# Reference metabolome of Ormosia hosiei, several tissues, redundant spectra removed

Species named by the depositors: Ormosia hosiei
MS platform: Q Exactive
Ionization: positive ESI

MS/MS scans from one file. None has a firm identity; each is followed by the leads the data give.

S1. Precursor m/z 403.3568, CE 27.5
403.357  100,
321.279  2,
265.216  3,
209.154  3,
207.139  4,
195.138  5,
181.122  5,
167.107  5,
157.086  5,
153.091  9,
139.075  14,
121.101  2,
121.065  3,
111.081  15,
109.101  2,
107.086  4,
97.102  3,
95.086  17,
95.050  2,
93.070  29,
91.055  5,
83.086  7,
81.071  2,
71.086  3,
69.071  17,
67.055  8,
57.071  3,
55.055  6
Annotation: Best ion formula, uncertain: C27H47O2+.
Peaks:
  m/z 55.055 C4H7+
  m/z 57.071 C4H9+
  m/z 67.055 C5H7+
  m/z 69.071 C5H9+
  m/z 71.086 C5H11+
  m/z 81.071 C6H9+
  m/z 83.086 C6H11+
  m/z 91.055 C7H7+
  m/z 93.070 C7H9+
  m/z 95.050 C6H7O+
  m/z 95.086 C7H11+
  m/z 97.102 C7H13+
  m/z 107.086 C8H11+
  m/z 109.101 C8H13+
  m/z 111.081 C7H11O+
  m/z 121.065 C8H9O+
  m/z 121.101 C9H13+
  m/z 139.075 C8H11O2+
  m/z 153.091 C9H13O2+
  m/z 167.107 C10H15O2+
  m/z 181.122 C11H17O2+
  m/z 195.138 C12H19O2+
  m/z 207.139 C13H19O2+ loss of C14H28
  m/z 209.154 C13H21O2+ loss of C14H26
  m/z 265.216 C17H29O2+ loss of C10H18
  m/z 321.279 C21H37O2+ loss of C6H10
  m/z 403.357 C27H47O2+ (precursor)

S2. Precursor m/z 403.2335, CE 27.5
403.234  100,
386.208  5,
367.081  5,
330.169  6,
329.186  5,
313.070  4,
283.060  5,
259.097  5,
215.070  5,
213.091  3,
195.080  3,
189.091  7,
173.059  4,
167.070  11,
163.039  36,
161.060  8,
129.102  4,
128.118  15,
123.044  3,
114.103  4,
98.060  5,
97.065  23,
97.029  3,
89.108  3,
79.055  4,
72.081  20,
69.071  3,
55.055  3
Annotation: Losses from the precursor: NH3 to 386.208. Small ions: 129.102 C6H13N2O+, 128.118 C6H14N3+, 123.044 C7H7O2+, 114.103 C5H12N3+, 98.060 C5H8NO+, 97.065 C6H9O+, 97.029 C5H5O2+, 89.108 C4H13N2+, 79.055 C6H7+, 69.071 C5H9+.

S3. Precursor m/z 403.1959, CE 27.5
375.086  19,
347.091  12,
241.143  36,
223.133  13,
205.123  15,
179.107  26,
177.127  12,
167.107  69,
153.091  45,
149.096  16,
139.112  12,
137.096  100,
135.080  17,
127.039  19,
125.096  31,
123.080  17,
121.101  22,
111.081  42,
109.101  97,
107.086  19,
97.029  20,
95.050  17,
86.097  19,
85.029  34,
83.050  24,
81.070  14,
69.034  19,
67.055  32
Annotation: Losses from the precursor: C6H10O5 to 241.143, C6H12O6 to 223.133. Small ions: 149.096 C10H13O+, 139.112 C9H15O+, 137.096 C9H13O+, 135.080 C9H11O+, 127.039 C6H7O3+, 125.096 C8H13O+, 123.080 C8H11O+, 121.101 C9H13+, 111.081 C7H11O+, 109.101 C8H13+, 107.086 C8H11+, 97.029 C5H5O2+, 95.050 C6H7O+, 86.097 C5H12N+, 85.029 C4H5O2+, 83.050 C5H7O+, 81.070 C6H9+, 69.034 C4H5O+. Commonly read as 86.097 (leucine or isoleucine immonium), though other structures fit.

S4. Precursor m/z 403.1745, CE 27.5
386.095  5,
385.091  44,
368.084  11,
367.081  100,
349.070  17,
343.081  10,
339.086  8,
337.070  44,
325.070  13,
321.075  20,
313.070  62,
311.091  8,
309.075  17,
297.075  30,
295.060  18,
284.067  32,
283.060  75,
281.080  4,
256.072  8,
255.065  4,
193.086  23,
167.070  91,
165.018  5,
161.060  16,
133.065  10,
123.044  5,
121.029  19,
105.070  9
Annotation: Best ion formula, uncertain: C22H27O7+. Some main peaks are unassigned, so the spectrum may be mixed.

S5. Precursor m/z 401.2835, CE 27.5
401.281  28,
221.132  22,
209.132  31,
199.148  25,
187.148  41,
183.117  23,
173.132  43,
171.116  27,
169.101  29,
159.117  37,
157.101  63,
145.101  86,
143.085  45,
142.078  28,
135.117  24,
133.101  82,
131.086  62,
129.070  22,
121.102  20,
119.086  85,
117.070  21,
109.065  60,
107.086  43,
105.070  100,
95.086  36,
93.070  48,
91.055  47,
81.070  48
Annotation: Formula candidates: C29H37O+ (100% of fragment height). Under C29H37O+: fragment formulas: 221.132 C17H17+, 209.132 C16H17+, 199.148 C15H19+, 187.148 C14H19+, 183.117 C14H15+, 173.132 C13H17+, 171.116 C13H15+, 169.101 C13H13+, 159.117 C12H15+, 157.101 C12H13+, 145.101 C11H13+, 143.085 C11H11+, 135.117 C10H15+, 133.101 C10H13+, 131.086 C10H11+, 129.070 C10H9+, 121.102 C9H13+, 119.086 C9H11+, 117.070 C9H9+, 109.065 C7H9O+, 107.086 C8H11+, 105.070 C8H9+, 95.086 C7H11+, 93.070 C7H9+, 91.055 C7H7+, 81.070 C6H9+.

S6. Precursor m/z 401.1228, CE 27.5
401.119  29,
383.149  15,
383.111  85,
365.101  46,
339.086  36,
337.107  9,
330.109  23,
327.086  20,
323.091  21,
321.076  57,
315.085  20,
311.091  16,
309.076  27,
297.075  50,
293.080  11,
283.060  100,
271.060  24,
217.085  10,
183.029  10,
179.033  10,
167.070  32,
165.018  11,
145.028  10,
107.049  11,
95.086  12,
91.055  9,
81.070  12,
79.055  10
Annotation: [M+H]+ of C21H20O8; a weak lead is Torosaflavone A, CC1OC(c2c(O)cc3oc(-c4ccc(O)cc4)cc(=O)c3c2O)CC(O)C1O or something close to it.
Peaks:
  m/z 79.055 C6H7+
  m/z 81.070 C6H9+
  m/z 91.055 C7H7+
  m/z 95.086 C7H11+
  m/z 107.049 C7H7O+
  m/z 145.028 C9H5O2+
  m/z 165.018 C8H5O4+
  m/z 167.070 C9H11O3+
  m/z 179.033 C9H7O4+
  m/z 183.029 C8H7O5+
  m/z 217.085 C13H13O3+ loss of C8H8O5
  m/z 271.060 C15H11O5+ loss of C6H10O3
  m/z 283.060 C16H11O5+ loss of C5H10O3
  m/z 293.080 C18H13O4+ loss of C3H8O4
  m/z 297.075 C17H13O5+ loss of C4H8O3
  m/z 309.076 C18H13O5+ loss of C3H8O3
  m/z 311.091 C18H15O5+ loss of C3H6O3
  m/z 315.085 C17H15O6+ loss of C4H6O2
  m/z 321.076 C19H13O5+ loss of C2H8O3
  m/z 323.091 C19H15O5+ loss of C2H6O3
  m/z 327.086 C18H15O6+ loss of C3H6O2
  m/z 330.109 C18H18O6+•
  m/z 337.107 C20H17O5+ loss of CH2O2 + H2O
  m/z 339.086 C19H15O6+ loss of C2H6O2
  m/z 365.101 C21H17O6+ loss of 2 H2O
  m/z 401.119 C21H21O8+ (precursor)
Ranked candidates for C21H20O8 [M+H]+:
  6% Torosaflavone A, CC1OC(c2c(O)cc3oc(-c4ccc(O)cc4)cc(=O)c3c2O)CC(O)C1O
  4% 7-De-O-methylaciculatin, CC1OC(c2c(O)cc(O)c3c(=O)cc(-c4ccc(O)cc4)oc23)CC(O)C1O
  90% other

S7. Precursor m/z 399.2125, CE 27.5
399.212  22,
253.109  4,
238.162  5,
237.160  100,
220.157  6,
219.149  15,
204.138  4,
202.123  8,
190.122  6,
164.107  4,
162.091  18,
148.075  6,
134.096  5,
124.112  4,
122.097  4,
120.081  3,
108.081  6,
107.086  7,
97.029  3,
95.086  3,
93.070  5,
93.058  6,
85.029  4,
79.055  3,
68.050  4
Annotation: Best ion formula, uncertain: C19H31N2O7+.
Peaks:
  m/z 68.050 C4H6N+
  m/z 93.070 C7H9+
  m/z 107.086 C8H11+
  m/z 108.081 C7H10N+
  m/z 124.112 C8H14N+
  m/z 134.096 C9H12N+
  m/z 148.075 C9H10NO+
  m/z 162.091 C10H12NO+
  m/z 164.107 C10H14NO+
  m/z 190.122 C12H16NO+
  m/z 202.123 C13H16NO+ loss of C6H15NO6
  m/z 204.138 C13H18NO+ loss of C6H13NO6
  m/z 219.149 C13H19N2O+ loss of C6H12O6
  m/z 237.160 C13H21N2O2+ loss of C6H10O5
  m/z 399.212 C19H31N2O7+ (precursor)

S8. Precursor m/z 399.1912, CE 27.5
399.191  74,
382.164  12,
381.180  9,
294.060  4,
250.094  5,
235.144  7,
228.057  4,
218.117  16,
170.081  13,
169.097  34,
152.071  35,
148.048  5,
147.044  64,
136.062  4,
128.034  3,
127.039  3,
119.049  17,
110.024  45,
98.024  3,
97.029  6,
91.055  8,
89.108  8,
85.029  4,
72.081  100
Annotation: C22H27N2O5+; most likely C22H26N2O5 as [M+H]+. No structure assigned.
Peaks:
  m/z 72.081 C4H10N+
  m/z 89.108 C4H13N2+
  m/z 91.055 C7H7+
  m/z 97.029 C5H5O2+
  m/z 110.024 C5H4NO2+
  m/z 119.049 C8H7O+
  m/z 147.044 C9H7O2+
  m/z 152.071 C8H10NO2+
  m/z 169.097 C8H13N2O2+
  m/z 170.081 C8H12NO3+
  m/z 218.117 C13H16NO2+ loss of C9H11NO3
  m/z 235.144 C13H19N2O2+ loss of C9H8O3
  m/z 381.180 C22H25N2O4+ loss of H2O
  m/z 382.164 C22H24NO5+ loss of NH3
  m/z 399.191 C22H27N2O5+ (precursor)
